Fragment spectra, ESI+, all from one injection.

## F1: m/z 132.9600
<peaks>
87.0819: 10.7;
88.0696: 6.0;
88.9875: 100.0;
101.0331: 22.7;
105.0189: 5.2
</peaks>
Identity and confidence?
Reads as inorganic or metal-containing ion. This scan alone may not settle the call. Elutes at 19.3 min.

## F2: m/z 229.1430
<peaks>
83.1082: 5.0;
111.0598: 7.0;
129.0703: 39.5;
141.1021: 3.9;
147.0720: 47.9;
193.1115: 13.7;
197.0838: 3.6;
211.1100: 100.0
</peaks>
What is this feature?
Ion formula probably C12H21O4+. This scan alone may not settle the call. Some main peaks are unassigned, so the spectrum may be mixed. Elutes at 19.3 min.

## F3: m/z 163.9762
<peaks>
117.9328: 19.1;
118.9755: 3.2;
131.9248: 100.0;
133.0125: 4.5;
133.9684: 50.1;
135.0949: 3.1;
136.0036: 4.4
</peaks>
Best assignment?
Reads as inorganic or metal-containing ion. Elutes at 19.3 min.

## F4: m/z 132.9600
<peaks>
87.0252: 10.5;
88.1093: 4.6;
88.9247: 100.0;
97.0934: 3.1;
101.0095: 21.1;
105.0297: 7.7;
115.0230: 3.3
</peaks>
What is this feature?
Reads as inorganic or metal-containing ion. This scan alone may not settle the call. Elutes at 19.3 min.

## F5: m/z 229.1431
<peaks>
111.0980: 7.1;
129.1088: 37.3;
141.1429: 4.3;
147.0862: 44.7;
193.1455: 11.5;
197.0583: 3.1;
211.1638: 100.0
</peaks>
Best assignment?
Ion formula probably C12H21O4+. This scan alone may not settle the call. Some main peaks are unassigned, so the spectrum may be mixed. Elutes at 19.3 min.

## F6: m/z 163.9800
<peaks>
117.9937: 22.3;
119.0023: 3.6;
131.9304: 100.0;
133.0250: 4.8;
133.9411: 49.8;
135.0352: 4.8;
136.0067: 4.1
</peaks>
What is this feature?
Reads as inorganic or metal-containing ion. This scan alone may not settle the call. Elutes at 19.3 min.

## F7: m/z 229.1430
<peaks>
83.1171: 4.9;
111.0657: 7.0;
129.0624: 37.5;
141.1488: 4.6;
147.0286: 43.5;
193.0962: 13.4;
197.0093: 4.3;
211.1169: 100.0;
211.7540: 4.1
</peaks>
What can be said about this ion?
Ion formula probably C12H21O4+. This scan alone may not settle the call. Some main peaks are unassigned, so the spectrum may be mixed. Elutes at 19.4 min.

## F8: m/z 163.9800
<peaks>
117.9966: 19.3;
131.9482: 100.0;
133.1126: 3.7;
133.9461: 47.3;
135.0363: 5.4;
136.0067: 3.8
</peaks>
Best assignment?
Reads as inorganic or metal-containing ion. This scan alone may not settle the call. Elutes at 19.4 min.

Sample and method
Organism: Homo sapiens
MS platform: LTQ Orbitrap Velos (Thermo Scientific)
Study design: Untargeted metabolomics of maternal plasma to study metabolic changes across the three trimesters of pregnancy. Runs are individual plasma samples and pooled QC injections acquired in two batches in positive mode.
Sample metadata: material: maternal plasma
Study: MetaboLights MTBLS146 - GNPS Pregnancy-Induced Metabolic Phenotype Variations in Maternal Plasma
Tags: Homo sapiens
Accession: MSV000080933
